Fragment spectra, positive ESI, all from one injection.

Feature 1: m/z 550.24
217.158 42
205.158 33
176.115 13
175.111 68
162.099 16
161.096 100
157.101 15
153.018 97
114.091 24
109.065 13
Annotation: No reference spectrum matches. Formula: undetermined. Low-mass fragments fit 157.101 C12H13+, 114.091 C6H12NO+, 109.065 C7H9O+. It comes off at 2.8 min.

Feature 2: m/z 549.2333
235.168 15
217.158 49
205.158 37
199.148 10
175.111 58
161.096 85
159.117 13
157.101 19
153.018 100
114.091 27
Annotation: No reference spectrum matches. Formula: undetermined. Low-mass fragments fit 159.117 C12H15+, 157.101 C12H13+, 114.091 C6H12NO+. It comes off at 2.8 min.

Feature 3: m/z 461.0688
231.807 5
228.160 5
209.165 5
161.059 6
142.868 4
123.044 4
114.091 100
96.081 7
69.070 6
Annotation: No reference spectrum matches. Formula: undetermined. Low-mass fragments fit 114.091 C6H12NO+, 96.081 C6H10N+, 69.070 C5H9+. It comes off at 2.9 min.

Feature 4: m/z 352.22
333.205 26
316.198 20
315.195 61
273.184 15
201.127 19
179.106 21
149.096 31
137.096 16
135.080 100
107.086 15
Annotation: Ion formula probably C20H31O5+. The selected precursor is its M+1 isotope peak. Estimated probability 0.78. It comes off at 2.8 min.

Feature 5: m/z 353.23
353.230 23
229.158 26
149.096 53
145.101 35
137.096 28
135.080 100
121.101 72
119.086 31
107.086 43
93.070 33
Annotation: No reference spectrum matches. Formula: undetermined. Low-mass fragments fit 119.086 C9H11+, 107.086 C8H11+, 93.070 C7H9+. It comes off at 2.8 min.

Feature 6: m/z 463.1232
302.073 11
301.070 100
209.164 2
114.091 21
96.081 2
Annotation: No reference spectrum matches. Formula: undetermined. Low-mass fragments fit 114.091 C6H12NO+. It comes off at 3.1 min.

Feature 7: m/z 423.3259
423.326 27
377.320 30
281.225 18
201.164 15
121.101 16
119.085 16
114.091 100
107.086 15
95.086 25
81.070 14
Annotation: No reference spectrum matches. Formula: undetermined. Low-mass fragments fit 119.085 C9H11+, 114.091 C6H12NO+, 107.086 C8H11+, 95.086 C7H11+, 81.070 C6H9+. It comes off at 2.8 min.

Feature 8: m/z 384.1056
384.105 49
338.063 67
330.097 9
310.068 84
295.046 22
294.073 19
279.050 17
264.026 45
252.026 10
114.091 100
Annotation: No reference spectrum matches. Formula: undetermined. Low-mass fragments fit 114.091 C6H12NO+. It comes off at 2.9 min.

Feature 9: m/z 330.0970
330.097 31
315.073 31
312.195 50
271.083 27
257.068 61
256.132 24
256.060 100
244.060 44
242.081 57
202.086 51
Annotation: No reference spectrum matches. Formula: undetermined. It comes off at 3.2 min.

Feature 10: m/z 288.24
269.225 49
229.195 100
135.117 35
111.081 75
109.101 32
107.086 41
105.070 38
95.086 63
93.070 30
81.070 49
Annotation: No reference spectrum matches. Formula: undetermined. Low-mass fragments fit 109.101 C8H13+, 107.086 C8H11+, 95.086 C7H11+, 93.070 C7H9+, 81.070 C6H9+. It comes off at 3.5 min.

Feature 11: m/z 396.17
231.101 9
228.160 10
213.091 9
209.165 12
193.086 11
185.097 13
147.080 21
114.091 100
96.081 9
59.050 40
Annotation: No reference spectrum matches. Formula: undetermined. Low-mass fragments fit 114.091 C6H12NO+, 96.081 C6H10N+, 59.050 C3H7O+. It comes off at 2.8 min.

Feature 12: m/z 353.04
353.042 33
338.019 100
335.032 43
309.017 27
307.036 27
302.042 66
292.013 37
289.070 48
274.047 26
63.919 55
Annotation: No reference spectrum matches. Formula: undetermined. It comes off at 3.9 min.

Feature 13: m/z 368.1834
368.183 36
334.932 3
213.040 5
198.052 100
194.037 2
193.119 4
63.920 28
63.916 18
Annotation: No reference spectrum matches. Formula: undetermined. It comes off at 3.5 min.

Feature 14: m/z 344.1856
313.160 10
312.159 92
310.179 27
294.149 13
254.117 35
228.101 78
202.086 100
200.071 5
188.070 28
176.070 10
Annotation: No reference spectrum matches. Formula: undetermined. It comes off at 3.4 min.

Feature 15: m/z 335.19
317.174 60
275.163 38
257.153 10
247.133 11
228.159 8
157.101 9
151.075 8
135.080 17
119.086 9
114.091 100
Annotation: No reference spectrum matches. Formula: undetermined. Low-mass fragments fit 157.101 C12H13+, 135.080 C9H11O+, 119.086 C9H11+, 114.091 C6H12NO+. It comes off at 2.9 min.

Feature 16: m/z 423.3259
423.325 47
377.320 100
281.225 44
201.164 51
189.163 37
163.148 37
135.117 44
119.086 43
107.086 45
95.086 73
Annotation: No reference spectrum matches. Formula: undetermined. Low-mass fragments fit 119.086 C9H11+, 107.086 C8H11+, 95.086 C7H11+. It comes off at 3.2 min.

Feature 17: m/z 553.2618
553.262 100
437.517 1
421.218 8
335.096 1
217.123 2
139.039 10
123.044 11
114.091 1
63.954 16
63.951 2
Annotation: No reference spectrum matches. Formula: undetermined. Low-mass fragments fit 123.044 C7H7O2+, 114.091 C6H12NO+. It comes off at 3.4 min.

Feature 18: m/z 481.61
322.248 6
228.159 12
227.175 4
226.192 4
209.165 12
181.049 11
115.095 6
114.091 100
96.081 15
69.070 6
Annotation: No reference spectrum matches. Formula: undetermined. Low-mass fragments fit 114.091 C6H12NO+, 96.081 C6H10N+, 69.070 C5H9+. It comes off at 3.0 min.

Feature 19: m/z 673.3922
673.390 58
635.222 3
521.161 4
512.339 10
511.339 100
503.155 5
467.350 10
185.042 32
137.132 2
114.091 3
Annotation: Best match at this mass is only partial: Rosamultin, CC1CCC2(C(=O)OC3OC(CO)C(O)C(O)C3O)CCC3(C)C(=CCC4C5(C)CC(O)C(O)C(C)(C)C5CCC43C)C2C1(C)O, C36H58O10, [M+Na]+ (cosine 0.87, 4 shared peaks). Formula: undetermined. It comes off at 3.4 min.

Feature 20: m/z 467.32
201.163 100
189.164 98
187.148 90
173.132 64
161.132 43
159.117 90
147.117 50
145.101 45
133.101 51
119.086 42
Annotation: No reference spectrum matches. Formula: undetermined. Low-mass fragments fit 173.132 C13H17+, 159.117 C12H15+, 119.086 C9H11+. It comes off at 3.8 min.

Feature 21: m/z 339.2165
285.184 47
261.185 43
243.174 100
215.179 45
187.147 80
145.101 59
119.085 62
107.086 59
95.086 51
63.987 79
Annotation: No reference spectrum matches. Formula: undetermined. Low-mass fragments fit 119.085 C9H11+, 107.086 C8H11+, 95.086 C7H11+. It comes off at 3.1 min.

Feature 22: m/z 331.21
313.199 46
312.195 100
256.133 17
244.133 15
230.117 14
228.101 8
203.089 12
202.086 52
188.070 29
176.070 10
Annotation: Ion C20H28NO3+, likely [M+H]+ of C20H27NO3; structure open. The selected precursor is its M+1 isotope peak. Estimated probability 0.86. It comes off at 3.5 min.

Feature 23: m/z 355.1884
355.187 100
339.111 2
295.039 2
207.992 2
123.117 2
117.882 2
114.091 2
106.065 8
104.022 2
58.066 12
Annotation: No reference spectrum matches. Formula: undetermined. Low-mass fragments fit 123.117 C9H15+, 114.091 C6H12NO+, 106.065 C7H8N+, 58.066 C3H8N+. It comes off at 3.6 min.

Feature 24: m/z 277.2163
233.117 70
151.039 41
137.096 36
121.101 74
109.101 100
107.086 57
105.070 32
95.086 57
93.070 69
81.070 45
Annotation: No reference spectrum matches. Formula: undetermined. Low-mass fragments fit 109.101 C8H13+, 107.086 C8H11+, 105.070 C8H9+, 95.086 C7H11+, 93.070 C7H9+, 81.070 C6H9+. It comes off at 3.9 min.

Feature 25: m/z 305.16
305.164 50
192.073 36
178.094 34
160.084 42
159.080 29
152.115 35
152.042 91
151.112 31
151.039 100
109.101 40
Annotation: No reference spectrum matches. Formula: undetermined. Low-mass fragments fit 151.112 C10H15O+, 109.101 C8H13+. It comes off at 3.4 min.

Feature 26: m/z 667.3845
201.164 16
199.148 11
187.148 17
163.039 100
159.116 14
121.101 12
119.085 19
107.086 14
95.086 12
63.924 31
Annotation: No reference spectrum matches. Formula: undetermined. Low-mass fragments fit 119.085 C9H11+, 107.086 C8H11+, 95.086 C7H11+. It comes off at 3.8 min.

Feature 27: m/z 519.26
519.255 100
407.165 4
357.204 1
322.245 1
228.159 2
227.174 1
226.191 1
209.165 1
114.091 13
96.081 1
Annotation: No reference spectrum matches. Formula: undetermined. Low-mass fragments fit 114.091 C6H12NO+, 96.081 C6H10N+. It comes off at 3.1 min.

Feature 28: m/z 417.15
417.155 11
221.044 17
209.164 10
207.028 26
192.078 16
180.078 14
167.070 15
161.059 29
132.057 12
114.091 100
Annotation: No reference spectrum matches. Formula: undetermined. Low-mass fragments fit 114.091 C6H12NO+. It comes off at 2.8 min.

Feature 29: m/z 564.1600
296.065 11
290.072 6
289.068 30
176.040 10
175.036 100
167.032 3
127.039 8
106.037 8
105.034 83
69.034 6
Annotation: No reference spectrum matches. Formula: undetermined. Low-mass fragments fit 127.039 C6H7O3+, 69.034 C4H5O+. It comes off at 3.4 min.

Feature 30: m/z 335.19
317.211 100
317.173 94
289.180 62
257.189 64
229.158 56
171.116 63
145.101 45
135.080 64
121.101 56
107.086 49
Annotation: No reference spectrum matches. Formula: undetermined. Low-mass fragments fit 171.116 C13H15+, 107.086 C8H11+. It comes off at 3.3 min.

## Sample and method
Sample origin: Euphorbiaceae
Instrument: Q-Exactive Plus
Preparation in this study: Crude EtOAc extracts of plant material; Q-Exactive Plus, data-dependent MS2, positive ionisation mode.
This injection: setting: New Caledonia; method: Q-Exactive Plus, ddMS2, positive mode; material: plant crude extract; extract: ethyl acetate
Data set: New Caledonian Euphorbiaceae part1
